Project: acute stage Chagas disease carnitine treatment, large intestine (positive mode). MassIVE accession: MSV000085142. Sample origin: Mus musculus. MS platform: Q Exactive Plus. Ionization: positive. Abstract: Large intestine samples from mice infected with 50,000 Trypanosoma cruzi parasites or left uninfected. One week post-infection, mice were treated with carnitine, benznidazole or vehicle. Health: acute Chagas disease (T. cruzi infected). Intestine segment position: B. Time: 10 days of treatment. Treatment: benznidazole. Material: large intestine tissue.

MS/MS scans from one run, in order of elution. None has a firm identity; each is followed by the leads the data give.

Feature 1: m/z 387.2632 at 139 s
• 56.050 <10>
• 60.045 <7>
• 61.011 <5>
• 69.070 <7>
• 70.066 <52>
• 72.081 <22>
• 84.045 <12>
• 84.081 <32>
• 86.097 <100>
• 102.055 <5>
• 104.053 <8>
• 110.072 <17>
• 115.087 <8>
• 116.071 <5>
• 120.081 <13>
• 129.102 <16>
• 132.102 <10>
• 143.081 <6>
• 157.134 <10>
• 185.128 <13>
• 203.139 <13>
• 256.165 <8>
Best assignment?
Ion C18H35N4O5+, likely [M+H]+ of C18H34N4O5; structure open.
Possible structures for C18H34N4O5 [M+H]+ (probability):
CCC(C)C(N)C(=O)NC(C)C(=O)NC(C)C(=O)NC(C(=O)O)C(C)CC: 0.09
CCC(C)C(NC(=O)C(NC(=O)C(C)NC(=O)C(C)N)C(C)CC)C(=O)O: 0.06
CCC(C)C(NC(=O)C(C)NC(=O)C(C)NC(=O)C(N)CC(C)C)C(=O)O (in silico): 0.03
something else: 0.82
Annotated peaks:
56.050: C3H6N+
60.045: C2H6NO+
69.070: C5H9+
70.066: C4H8N+
72.081: C4H10N+
84.045: C4H6NO+
84.081: C5H10N+
86.097: C5H12N+
102.055: C4H8NO2+
110.072: C5H8N3+
115.087: C5H11N2O+
116.071: C5H10NO2+
120.081: C8H10N+
129.102: C6H13N2O+
132.102: C6H14NO2+
143.081: C6H11N2O2+
157.134: C8H17N2O+
185.128: C9H17N2O2+
203.139: C9H19N2O3+ (loss of C9H16N2O2)
256.165: C12H22N3O3+ (loss of C6H13NO2)

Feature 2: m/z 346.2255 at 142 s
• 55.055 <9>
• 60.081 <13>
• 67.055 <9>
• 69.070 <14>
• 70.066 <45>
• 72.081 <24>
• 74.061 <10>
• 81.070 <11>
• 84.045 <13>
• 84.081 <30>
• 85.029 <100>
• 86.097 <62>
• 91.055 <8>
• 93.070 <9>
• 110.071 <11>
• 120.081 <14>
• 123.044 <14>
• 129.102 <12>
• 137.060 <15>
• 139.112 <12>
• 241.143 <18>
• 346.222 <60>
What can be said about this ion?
Low-mass fragments fit 120.081 C8H10N+, 110.071 C5H8N3+, 93.070 C7H9+, 91.055 C7H7+, 86.097 C5H12N+, 85.029 C4H5O2+, 84.081 C5H10N+, 84.045 C4H6NO+, 81.070 C6H9+, 74.061 C3H8NO+, 72.081 C4H10N+, 70.066 C4H8N+, 69.070 C5H9+, 67.055 C5H7+, 60.081 C3H10N+, 55.055 C4H7+. Often a marker: 86.097 (leucine or isoleucine immonium), 85.029 (the acylcarnitine marker), 84.081 (lysine or pipecolate immonium); isomers are possible. No formula scored well. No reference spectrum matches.

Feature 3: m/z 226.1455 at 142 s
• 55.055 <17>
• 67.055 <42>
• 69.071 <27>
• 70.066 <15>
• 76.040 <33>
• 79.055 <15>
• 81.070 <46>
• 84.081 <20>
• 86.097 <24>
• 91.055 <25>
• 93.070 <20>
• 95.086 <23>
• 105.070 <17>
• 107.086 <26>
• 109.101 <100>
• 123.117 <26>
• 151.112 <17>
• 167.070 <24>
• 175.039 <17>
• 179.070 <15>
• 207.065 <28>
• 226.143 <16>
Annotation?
Ion formula probably C12H20NO3+. This scan alone may not settle the call.
Annotated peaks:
55.055: C4H7+ (loss of C8H13NO3)
67.055: C5H7+ (loss of C7H13NO3)
69.071: C5H9+ (loss of C7H11NO3)
70.066: C4H8N+ (loss of C8H12O3)
76.040: C2H6NO2+ (loss of C10H14O)
79.055: C6H7+ (loss of C6H13NO3)
81.070: C6H9+ (loss of C6H11NO3)
84.081: C5H10N+ (loss of C7H10O3)
86.097: C5H12N+ (loss of C7H8O3)
91.055: C7H7+ (loss of C5H13NO3)
93.070: C7H9+ (loss of C5H11NO3)
95.086: C7H11+ (loss of C5H9NO3)
105.070: C8H9+ (loss of C4H11NO3)
107.086: C8H11+ (loss of C4H9NO3)
109.101: C8H13+ (loss of C4H7NO3)
123.117: C9H15+ (loss of C3H5NO3)
151.112: C10H15O+ (loss of C2H5NO2)
167.070: C9H11O3+ (loss of C3H9N)
226.143: precursor

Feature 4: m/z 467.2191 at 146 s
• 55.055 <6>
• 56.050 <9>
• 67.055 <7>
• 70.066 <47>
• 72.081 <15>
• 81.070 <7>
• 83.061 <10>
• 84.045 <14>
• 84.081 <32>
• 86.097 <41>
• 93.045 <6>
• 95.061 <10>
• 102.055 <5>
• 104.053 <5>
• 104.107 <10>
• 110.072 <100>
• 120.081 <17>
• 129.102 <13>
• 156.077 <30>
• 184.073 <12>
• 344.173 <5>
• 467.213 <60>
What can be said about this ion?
Low-mass fragments fit 156.077 C6H10N3O2+, 120.081 C8H10N+, 104.107 C5H14NO+, 102.055 C4H8NO2+, 95.061 C5H7N2+, 93.045 C5H5N2+, 86.097 C5H12N+, 84.081 C5H10N+, 84.045 C4H6NO+, 83.061 C4H7N2+, 81.070 C6H9+, 72.081 C4H10N+, 70.066 C4H8N+, 67.055 C5H7+, 56.050 C3H6N+, 55.055 C4H7+. Often a marker: 120.081 (phenylalanine immonium), 84.081 (lysine or pipecolate immonium), 70.066 (proline immonium); isomers are possible. No formula scored well. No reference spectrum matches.

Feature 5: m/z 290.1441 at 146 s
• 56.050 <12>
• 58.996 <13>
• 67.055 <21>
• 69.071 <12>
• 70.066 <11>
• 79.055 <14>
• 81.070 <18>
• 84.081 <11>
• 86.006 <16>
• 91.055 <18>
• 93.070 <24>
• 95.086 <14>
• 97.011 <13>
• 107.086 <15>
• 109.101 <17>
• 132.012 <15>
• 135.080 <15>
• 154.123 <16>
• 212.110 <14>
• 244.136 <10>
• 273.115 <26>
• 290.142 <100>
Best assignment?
Ion formula probably C13H24NO4S+.
Annotated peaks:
56.050: C3H6N+
58.996: C2H3S+
67.055: C5H7+
69.071: C5H9+
70.066: C4H8N+
79.055: C6H7+
81.070: C6H9+
84.081: C5H10N+
86.006: C3H4NS+
91.055: C7H7+ (loss of C6H17NO4S)
93.070: C7H9+ (loss of C6H15NO4S)
95.086: C7H11+ (loss of C6H13NO4S)
97.011: C5H5S+ (loss of C8H19NO4)
107.086: C8H11+ (loss of C5H13NO4S)
109.101: C8H13+ (loss of C5H11NO4S)
132.012: C4H6NO2S+ (loss of C9H18O2)
135.080: C9H11O+ (loss of C4H13NO3S)
154.123: C9H16NO+ (loss of C4H8O3S)
212.110: C11H18NOS+ (loss of C2H6O3)
244.136: C12H22NO2S+ (loss of CH2O2)
273.115: C13H21O4S+ (loss of NH3)
290.142: precursor

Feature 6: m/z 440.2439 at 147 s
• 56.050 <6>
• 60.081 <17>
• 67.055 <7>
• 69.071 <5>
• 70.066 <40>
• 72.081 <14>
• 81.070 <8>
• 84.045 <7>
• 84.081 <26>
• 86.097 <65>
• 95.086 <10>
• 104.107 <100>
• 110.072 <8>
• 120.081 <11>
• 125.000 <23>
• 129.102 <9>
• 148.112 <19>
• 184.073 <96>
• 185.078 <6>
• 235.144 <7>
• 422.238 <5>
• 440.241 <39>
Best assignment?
A weak lead: PC 11:0, C19H38NO8P, [M+H]+.
Annotated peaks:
56.050: C3H6N+
60.081: C3H10N+
67.055: C5H7+
69.071: C5H9+
70.066: C4H8N+
72.081: C4H10N+
81.070: C6H9+
84.045: C4H6NO+
84.081: C5H10N+
86.097: C5H12N+
95.086: C7H11+
104.107: C5H14NO+
120.081: C8H10N+
125.000: C2H6O4P+
148.112: C10H14N+
184.073: C5H15NO4P+
440.241: precursor

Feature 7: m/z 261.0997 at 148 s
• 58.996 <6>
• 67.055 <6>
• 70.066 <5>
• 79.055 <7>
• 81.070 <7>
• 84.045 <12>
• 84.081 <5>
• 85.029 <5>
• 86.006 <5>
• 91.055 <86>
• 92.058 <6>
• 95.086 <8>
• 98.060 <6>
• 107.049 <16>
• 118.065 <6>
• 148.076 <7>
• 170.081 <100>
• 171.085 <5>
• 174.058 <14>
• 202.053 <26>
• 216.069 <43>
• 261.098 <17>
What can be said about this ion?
Ion formula probably C12H13N4O3+. This scan alone may not settle the call.

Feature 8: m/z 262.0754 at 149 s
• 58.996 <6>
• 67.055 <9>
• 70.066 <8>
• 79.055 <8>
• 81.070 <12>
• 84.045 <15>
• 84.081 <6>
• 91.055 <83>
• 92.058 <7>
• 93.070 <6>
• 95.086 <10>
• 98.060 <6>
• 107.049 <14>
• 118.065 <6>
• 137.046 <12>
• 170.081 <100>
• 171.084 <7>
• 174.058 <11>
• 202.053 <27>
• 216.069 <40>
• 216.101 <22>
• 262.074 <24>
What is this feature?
Composition C10H16NO5S+; not identified further. This scan alone may not settle the call.
Annotated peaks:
58.996: C2H3S+
67.055: C5H7+ (loss of C5H9NO5S)
70.066: C4H8N+ (loss of C6H8O5S)
79.055: C6H7+ (loss of C4H9NO5S)
81.070: C6H9+ (loss of C4H7NO5S)
84.045: C4H6NO+ (loss of C6H10O4S)
84.081: C5H10N+ (loss of C5H6O5S)
91.055: C7H7+ (loss of C3H9NO5S)
93.070: C7H9+ (loss of C3H7NO5S)
95.086: C7H11+ (loss of C3H5NO5S)
98.060: C5H8NO+ (loss of C5H8O4S)
107.049: C7H7O+ (loss of C3H9NO4S)
118.065: C8H8N+ (loss of C2H8O5S)
170.081: C8H12NO3+ (loss of C2H4O2S)
174.058: C7H12NO2S+ (loss of C3H4O3)
202.053: C8H12NO3S+ (loss of C2H4O2)
216.069: C9H14NO3S+ (loss of CH2O2)
262.074: precursor

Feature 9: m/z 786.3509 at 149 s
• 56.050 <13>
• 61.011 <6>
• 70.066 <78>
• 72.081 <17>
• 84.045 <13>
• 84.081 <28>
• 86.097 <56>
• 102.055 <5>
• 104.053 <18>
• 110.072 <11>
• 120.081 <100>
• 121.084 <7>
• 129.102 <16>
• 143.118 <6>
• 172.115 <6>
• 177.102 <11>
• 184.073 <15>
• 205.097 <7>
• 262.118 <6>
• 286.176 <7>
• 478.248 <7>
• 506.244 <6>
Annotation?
Low-mass fragments fit 120.081 C8H10N+, 102.055 C4H8NO2+, 86.097 C5H12N+, 84.081 C5H10N+, 84.045 C4H6NO+, 72.081 C4H10N+, 70.066 C4H8N+, 56.050 C3H6N+. Often a marker: 120.081 (phenylalanine immonium), 84.081 (lysine or pipecolate immonium), 70.066 (proline immonium); isomers are possible. No formula scored well. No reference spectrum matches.

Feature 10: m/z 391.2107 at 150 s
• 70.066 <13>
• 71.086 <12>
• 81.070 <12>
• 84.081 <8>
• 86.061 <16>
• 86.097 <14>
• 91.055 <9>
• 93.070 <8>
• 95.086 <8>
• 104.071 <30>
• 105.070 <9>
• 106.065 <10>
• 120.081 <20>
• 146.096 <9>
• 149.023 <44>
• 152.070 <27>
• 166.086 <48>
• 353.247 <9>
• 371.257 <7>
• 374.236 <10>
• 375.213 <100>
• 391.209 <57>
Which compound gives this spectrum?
Low-mass fragments fit 146.096 C10H12N+, 120.081 C8H10N+, 106.065 C7H8N+, 105.070 C8H9+, 104.071 C4H10NO2+, 95.086 C7H11+, 93.070 C7H9+, 91.055 C7H7+, 86.097 C5H12N+, 86.061 C4H8NO+, 84.081 C5H10N+, 81.070 C6H9+, 71.086 C5H11+, 70.066 C4H8N+. Often a marker: 120.081 (phenylalanine immonium); isomers are possible. No formula scored well. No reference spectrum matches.

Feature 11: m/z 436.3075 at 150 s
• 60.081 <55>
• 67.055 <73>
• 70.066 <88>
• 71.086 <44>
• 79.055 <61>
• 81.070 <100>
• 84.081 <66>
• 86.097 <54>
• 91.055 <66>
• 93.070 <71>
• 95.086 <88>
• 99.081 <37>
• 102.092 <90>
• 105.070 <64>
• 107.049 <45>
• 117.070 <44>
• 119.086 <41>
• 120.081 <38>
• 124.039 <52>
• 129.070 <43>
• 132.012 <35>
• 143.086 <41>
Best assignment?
Formula candidates: C25H42NO5+ 0.68. If C25H42NO5+: assigned ions: 143.086 C11H11+, 129.070 C10H9+, 119.086 C9H11+, 117.070 C9H9+, 107.049 C7H7O+, 105.070 C8H9+, 99.081 C6H11O+, 95.086 C7H11+, 93.070 C7H9+, 91.055 C7H7+, 81.070 C6H9+, 79.055 C6H7+, 71.086 C5H11+, 67.055 C5H7+. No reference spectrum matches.

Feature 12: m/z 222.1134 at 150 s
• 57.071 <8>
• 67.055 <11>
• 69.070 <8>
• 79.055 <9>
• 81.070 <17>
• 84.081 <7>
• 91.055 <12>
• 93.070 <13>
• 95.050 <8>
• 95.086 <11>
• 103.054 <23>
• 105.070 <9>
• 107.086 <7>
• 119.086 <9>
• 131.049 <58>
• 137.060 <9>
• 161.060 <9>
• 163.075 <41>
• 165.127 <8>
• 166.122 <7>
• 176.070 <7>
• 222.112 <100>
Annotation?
Ion formula probably C12H16NO3+.
Annotated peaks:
57.071: C4H9+ (loss of C8H7NO3)
67.055: C5H7+ (loss of C7H9NO3)
69.070: C5H9+ (loss of C7H7NO3)
79.055: C6H7+ (loss of C6H9NO3)
81.070: C6H9+ (loss of C6H7NO3)
84.081: C5H10N+ (loss of C7H6O3)
91.055: C7H7+ (loss of C5H9NO3)
93.070: C7H9+ (loss of C5H7NO3)
95.050: C6H7O+ (loss of C6H9NO2)
95.086: C7H11+ (loss of C5H5NO3)
103.054: C8H7+ (loss of C4H9NO3)
105.070: C8H9+ (loss of C4H7NO3)
107.086: C8H11+ (loss of C4H5NO3)
119.086: C9H11+ (loss of C3H5NO3)
131.049: C9H7O+ (loss of C3H9NO2)
137.060: C8H9O2+ (loss of C4H7NO)
161.060: C10H9O2+ (loss of C2H7NO)
163.075: C10H11O2+ (loss of C2H5NO)
166.122: C10H16NO+ (loss of C2O2)
176.070: C10H10NO2+ (loss of C2H6O)
222.112: precursor

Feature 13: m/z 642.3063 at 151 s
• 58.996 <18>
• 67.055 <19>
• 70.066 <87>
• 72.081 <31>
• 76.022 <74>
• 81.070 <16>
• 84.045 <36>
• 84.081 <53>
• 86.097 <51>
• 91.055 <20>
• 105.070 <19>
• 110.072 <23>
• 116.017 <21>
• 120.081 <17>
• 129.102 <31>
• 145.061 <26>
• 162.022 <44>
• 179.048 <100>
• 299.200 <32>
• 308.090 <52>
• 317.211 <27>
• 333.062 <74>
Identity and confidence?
Tentatively prostaglandin A2-S-(R)-glutathione, CCCCCC(O)C=CC1C(SCC(NC(=O)CCC(N)C(=O)O)C(=O)NCC(=O)O)CC(=O)C1CC=CCCCC(=O)O or a related isomer (C30H47N3O10S, [M+H]+).
Possible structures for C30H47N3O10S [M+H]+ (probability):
prostaglandin J2-S-(S)-glutathione, CCCCCC(O)C=CC1C(=O)CC(SCC(NC(=O)CCC(N)C(=O)O)C(=O)NCC(=O)O)C1CC=CCCCC(=O)O: 0.18
prostaglandin A2-S-(R)-glutathione, CCCCCC(O)C=CC1C(SCC(NC(=O)CCC(N)C(=O)O)C(=O)NCC(=O)O)CC(=O)C1CC=CCCCC(=O)O: 0.15
something else: 0.67
Annotated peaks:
58.996: C2H3S+
67.055: C5H7+
70.066: C4H8N+
72.081: C4H10N+
76.022: C2H6NS+
81.070: C6H9+
84.045: C4H6NO+
84.081: C5H10N+
86.097: C5H12N+
91.055: C7H7+
105.070: C8H9+
110.072: C5H8N3+
116.017: C4H6NOS+
120.081: C8H10N+
129.102: C6H13N2O+
145.061: C5H9N2O3+
162.022: C5H8NO3S+
179.048: C5H11N2O3S+

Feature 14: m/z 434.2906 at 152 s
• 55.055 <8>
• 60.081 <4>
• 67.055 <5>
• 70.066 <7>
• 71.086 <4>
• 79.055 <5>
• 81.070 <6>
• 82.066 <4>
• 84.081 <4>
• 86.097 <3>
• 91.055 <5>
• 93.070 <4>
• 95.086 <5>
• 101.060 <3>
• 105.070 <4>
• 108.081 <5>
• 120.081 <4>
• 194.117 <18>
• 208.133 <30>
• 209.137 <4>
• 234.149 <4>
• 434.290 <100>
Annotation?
Ion formula probably C25H40NO5+.
Annotated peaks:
55.055: C4H7+
60.081: C3H10N+
67.055: C5H7+
70.066: C4H8N+
71.086: C5H11+
79.055: C6H7+
81.070: C6H9+
82.066: C5H8N+
84.081: C5H10N+
86.097: C5H12N+
91.055: C7H7+
93.070: C7H9+
95.086: C7H11+
101.060: C5H9O2+
105.070: C8H9+
108.081: C7H10N+
120.081: C8H10N+
194.117: C11H16NO2+
208.133: C12H18NO2+
234.149: C14H20NO2+
434.290: precursor

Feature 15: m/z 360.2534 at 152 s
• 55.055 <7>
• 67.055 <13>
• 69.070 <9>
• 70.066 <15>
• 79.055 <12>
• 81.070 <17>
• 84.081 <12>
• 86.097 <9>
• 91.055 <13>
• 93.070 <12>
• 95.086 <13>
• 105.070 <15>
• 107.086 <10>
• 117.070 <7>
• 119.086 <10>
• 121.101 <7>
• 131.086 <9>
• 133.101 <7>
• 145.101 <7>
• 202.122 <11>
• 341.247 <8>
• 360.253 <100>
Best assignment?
Ion formula probably C22H34NO3+.
Annotated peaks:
55.055: C4H7+
67.055: C5H7+
69.070: C5H9+
70.066: C4H8N+
79.055: C6H7+
81.070: C6H9+
84.081: C5H10N+
86.097: C5H12N+
91.055: C7H7+
93.070: C7H9+
95.086: C7H11+
105.070: C8H9+
107.086: C8H11+
117.070: C9H9+
119.086: C9H11+
121.101: C9H13+
131.086: C10H11+
133.101: C10H13+
145.101: C11H13+
202.122: C13H16NO+ (loss of C9H18O2)
360.253: precursor

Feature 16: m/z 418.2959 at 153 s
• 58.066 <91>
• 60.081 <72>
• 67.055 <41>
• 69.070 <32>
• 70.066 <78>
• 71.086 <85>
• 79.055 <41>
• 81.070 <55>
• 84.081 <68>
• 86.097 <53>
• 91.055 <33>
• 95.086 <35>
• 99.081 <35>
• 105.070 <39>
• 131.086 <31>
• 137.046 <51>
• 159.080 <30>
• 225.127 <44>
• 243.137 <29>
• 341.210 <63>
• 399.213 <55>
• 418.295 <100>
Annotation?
Formula candidates: C25H40NO4+ 0.83. If C25H40NO4+: fragments: 341.210 C22H29O3+, 243.137 C16H19O2+, 225.127 C16H17O+, 159.080 C11H11O+, 131.086 C10H11+, 105.070 C8H9+, 99.081 C6H11O+, 95.086 C7H11+, 91.055 C7H7+, 86.097 C5H12N+, 84.081 C5H10N+, 81.070 C6H9+, 79.055 C6H7+, 71.086 C5H11+, 70.066 C4H8N+, 69.070 C5H9+, 67.055 C5H7+, 60.081 C3H10N+, 58.066 C3H8N+. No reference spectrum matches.

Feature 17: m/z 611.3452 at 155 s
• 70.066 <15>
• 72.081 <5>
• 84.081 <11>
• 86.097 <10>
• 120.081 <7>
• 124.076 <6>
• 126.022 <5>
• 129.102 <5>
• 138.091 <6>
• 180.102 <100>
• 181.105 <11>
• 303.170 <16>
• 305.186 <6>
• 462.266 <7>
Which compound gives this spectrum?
Low-mass fragments fit 120.081 C8H10N+, 86.097 C5H12N+, 84.081 C5H10N+, 72.081 C4H10N+, 70.066 C4H8N+. Often a marker: 70.066 (proline immonium); isomers are possible. No formula scored well. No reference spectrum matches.

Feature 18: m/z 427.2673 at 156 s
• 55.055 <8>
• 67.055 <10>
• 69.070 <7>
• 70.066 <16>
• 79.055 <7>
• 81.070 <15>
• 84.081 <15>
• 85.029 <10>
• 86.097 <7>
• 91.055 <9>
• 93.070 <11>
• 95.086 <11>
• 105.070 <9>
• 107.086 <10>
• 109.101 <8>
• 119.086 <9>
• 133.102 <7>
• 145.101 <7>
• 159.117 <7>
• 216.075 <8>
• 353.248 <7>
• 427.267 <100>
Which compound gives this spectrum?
Low-mass fragments fit 159.117 C12H15+, 145.101 C11H13+, 133.102 C10H13+, 119.086 C9H11+, 109.101 C8H13+, 107.086 C8H11+, 105.070 C8H9+, 95.086 C7H11+, 93.070 C7H9+, 91.055 C7H7+, 86.097 C5H12N+, 85.029 C4H5O2+, 84.081 C5H10N+, 81.070 C6H9+, 79.055 C6H7+, 70.066 C4H8N+, 69.070 C5H9+, 67.055 C5H7+, 55.055 C4H7+. Often a marker: 91.055 (benzyl or tropylium), 86.097 (leucine or isoleucine immonium), 84.081 (lysine or pipecolate immonium); isomers are possible. No formula scored well. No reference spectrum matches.

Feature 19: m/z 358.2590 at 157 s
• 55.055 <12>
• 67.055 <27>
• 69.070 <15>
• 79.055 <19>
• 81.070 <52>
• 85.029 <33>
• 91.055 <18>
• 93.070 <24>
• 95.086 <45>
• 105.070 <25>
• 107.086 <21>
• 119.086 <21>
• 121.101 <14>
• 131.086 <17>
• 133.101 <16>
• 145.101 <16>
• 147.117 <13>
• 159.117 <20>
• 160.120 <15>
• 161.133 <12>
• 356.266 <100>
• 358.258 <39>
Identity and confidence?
Ion formula probably C19H36NO5+.
Annotated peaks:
55.055: C4H7+
67.055: C5H7+
69.070: C5H9+
79.055: C6H7+
81.070: C6H9+
85.029: C4H5O2+
91.055: C7H7+
93.070: C7H9+
95.086: C7H11+
105.070: C8H9+
107.086: C8H11+
119.086: C9H11+
121.101: C9H13+
131.086: C10H11+
133.101: C10H13+
145.101: C11H13+
147.117: C11H15+
159.117: C12H15+ (loss of C7H21NO5)
161.133: C12H17+ (loss of C7H19NO5)
358.258: precursor

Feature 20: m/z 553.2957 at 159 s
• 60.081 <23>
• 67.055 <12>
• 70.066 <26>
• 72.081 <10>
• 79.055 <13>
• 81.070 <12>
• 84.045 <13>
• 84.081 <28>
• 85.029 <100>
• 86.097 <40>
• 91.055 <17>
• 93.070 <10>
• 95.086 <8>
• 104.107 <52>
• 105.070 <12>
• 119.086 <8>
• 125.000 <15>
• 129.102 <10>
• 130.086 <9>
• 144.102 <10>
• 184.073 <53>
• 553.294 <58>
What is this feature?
Low-mass fragments fit 119.086 C9H11+, 105.070 C8H9+, 104.107 C5H14NO+, 95.086 C7H11+, 93.070 C7H9+, 91.055 C7H7+, 86.097 C5H12N+, 85.029 C4H5O2+, 84.081 C5H10N+, 84.045 C4H6NO+, 81.070 C6H9+, 79.055 C6H7+, 72.081 C4H10N+, 70.066 C4H8N+, 67.055 C5H7+, 60.081 C3H10N+. Often a marker: 104.107 (choline), 91.055 (benzyl or tropylium), 85.029 (the acylcarnitine marker); isomers are possible. No formula scored well. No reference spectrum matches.

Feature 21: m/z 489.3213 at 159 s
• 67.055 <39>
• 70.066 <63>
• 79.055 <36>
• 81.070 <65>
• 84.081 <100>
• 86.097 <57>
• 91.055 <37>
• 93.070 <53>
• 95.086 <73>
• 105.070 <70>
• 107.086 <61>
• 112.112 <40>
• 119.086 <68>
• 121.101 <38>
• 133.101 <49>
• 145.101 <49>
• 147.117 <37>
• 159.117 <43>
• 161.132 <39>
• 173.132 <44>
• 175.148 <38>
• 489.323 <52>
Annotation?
Low-mass fragments fit 173.132 C13H17+, 161.132 C12H17+, 159.117 C12H15+, 147.117 C11H15+, 145.101 C11H13+, 133.101 C10H13+, 121.101 C9H13+, 119.086 C9H11+, 112.112 C7H14N+, 107.086 C8H11+, 105.070 C8H9+, 95.086 C7H11+, 93.070 C7H9+, 91.055 C7H7+, 86.097 C5H12N+, 84.081 C5H10N+, 81.070 C6H9+, 79.055 C6H7+, 70.066 C4H8N+, 67.055 C5H7+. Often a marker: 91.055 (benzyl or tropylium), 86.097 (leucine or isoleucine immonium), 84.081 (lysine or pipecolate immonium); isomers are possible. No formula scored well. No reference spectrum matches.

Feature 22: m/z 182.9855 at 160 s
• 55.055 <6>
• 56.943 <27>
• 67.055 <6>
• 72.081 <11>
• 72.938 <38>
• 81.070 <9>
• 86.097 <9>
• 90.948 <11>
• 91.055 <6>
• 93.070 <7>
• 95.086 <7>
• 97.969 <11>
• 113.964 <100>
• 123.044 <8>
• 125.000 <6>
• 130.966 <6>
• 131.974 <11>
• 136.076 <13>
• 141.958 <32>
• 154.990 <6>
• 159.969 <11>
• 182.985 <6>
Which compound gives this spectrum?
Reads as inorganic or metal-containing ion.
